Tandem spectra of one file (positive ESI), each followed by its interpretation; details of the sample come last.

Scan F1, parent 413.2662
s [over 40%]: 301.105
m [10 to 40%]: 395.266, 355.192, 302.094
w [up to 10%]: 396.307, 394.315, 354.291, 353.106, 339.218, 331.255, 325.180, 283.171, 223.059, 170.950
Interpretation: Tentative composition C24H38NaO4+. This scan alone may not settle the call. Much of the strong signal is not assigned to this ion. It comes off at 11.4 min.

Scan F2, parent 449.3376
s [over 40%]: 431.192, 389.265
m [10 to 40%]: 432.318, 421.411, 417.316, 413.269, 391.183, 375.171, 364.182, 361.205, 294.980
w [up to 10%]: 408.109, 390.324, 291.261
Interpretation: Tentative composition C26H45N2O4+. This scan alone may not settle the call. Much of the strong signal is not assigned to this ion. It comes off at 11.4 min.

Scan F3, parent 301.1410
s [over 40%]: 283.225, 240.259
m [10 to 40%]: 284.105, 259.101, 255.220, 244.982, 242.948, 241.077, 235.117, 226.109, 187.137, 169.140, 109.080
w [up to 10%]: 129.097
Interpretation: Tentative composition C16H22NaO4+. This scan alone may not settle the call. Much of the strong signal is not assigned to this ion. It comes off at 11.6 min.

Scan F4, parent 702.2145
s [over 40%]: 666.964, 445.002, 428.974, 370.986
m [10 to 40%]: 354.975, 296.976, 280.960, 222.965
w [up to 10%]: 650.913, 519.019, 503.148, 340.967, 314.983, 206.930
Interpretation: Reads as siloxane background ion. This scan alone may not settle the call. (p = 0.93). It comes off at 11.6 min.

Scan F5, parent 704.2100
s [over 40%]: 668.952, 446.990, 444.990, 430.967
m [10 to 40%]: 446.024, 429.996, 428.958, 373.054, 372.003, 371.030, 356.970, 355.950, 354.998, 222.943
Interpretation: Reads as siloxane background ion. This scan alone may not settle the call. (p = 0.93). It comes off at 11.7 min.

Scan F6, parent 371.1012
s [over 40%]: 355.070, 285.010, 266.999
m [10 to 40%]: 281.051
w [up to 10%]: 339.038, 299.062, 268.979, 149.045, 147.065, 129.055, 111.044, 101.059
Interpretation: By mass alone: 129.055 C6H9O3+, 111.044 C6H7O2+. No formula scored well. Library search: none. It comes off at 11.7 min.

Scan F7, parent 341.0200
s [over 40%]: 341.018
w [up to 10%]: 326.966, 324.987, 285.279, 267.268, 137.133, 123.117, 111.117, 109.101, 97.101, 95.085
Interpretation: By mass alone: 137.133 C10H17+, 123.117 C9H15+, 111.117 C8H15+, 109.101 C8H13+, 97.101 C7H13+, 95.085 C7H11+. No formula scored well. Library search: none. It comes off at 11.7 min.

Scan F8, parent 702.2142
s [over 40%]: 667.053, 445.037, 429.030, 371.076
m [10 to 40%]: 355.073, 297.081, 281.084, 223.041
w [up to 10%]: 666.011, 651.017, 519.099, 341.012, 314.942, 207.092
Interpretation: Reads as siloxane background ion. This scan alone may not settle the call. (p = 0.93). It comes off at 11.8 min.

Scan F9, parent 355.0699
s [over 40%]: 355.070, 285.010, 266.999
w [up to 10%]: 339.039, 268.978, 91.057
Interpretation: Reads as siloxane background ion. (p = 0.95). It comes off at 11.8 min.

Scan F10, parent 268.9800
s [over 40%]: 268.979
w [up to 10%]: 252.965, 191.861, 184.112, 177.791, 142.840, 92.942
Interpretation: Reads as inorganic or metal-containing ion. (p = 0.65). It comes off at 11.9 min.

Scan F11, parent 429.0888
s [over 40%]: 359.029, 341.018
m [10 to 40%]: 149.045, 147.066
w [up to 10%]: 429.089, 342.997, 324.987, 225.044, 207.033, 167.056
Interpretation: Reads as siloxane background ion. (p = 0.95). It comes off at 11.9 min.

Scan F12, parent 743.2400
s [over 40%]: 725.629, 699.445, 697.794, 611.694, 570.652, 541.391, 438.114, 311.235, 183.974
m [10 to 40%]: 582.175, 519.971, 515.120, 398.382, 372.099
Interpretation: Tentative composition C33H43O19+. This scan alone may not settle the call. It comes off at 12.0 min.

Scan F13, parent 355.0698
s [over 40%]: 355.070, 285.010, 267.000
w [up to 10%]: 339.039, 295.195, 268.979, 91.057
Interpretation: Reads as siloxane background ion. (p = 0.95). It comes off at 12.0 min.

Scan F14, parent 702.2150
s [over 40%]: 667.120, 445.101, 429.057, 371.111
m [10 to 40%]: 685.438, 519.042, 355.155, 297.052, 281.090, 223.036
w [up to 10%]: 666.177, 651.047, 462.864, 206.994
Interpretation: Reads as siloxane background ion. This scan alone may not settle the call. (p = 0.93). It comes off at 12.1 min.

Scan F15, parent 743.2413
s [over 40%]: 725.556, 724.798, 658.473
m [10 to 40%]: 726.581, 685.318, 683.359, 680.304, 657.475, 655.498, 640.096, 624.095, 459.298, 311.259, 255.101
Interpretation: Tentative composition C33H43O19+. This scan alone may not settle the call. Much of the strong signal is not assigned to this ion. It comes off at 12.1 min.

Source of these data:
Sample origin: Homo sapiens
Acquired on: LTQ Velos ETD
Preparation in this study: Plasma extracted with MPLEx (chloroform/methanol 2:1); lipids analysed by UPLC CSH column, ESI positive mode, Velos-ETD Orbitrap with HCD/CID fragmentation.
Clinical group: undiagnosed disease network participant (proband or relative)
Method: LC-MS/MS lipidomics, positive mode
Material: blood plasma
Project: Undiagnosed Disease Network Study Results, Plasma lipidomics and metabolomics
